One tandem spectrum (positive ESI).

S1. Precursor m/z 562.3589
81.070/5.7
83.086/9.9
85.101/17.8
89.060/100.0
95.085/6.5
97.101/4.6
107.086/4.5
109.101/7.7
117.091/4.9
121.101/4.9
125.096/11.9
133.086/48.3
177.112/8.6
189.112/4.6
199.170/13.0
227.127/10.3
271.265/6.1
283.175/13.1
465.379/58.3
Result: Tentative composition C25H56NO10S+. A better scan would help confirm this. Confidence 0.72. Retention time: 6.5 min.
Assigned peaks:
81.070 C6H9+
83.086 C6H11+
85.101 C6H13+
89.060 C4H9O2+
95.085 C7H11+
97.101 C7H13+
107.086 C8H11+
109.101 C8H13+
117.091 C6H13O2+
121.101 C9H13+
133.086 C6H13O3+
177.112 C8H17O4+
189.112 C9H17O4+
199.170 C12H23O2+
227.127 C12H19O4+
283.175 C12H27O7+
465.379 C25H53O7+
Ranked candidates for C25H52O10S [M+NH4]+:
CCCCCCCCCCCCCOCCOCCOCCOCCOCCOCCOS(=O)(=O)O: 0.30
other: 0.70

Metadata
Study organism: Homo sapiens
Acquired on: Q Exactive
Setting: house
Extract: ethanol
Material: surface swab
Dataset: Homechem LCMS data
MassIVE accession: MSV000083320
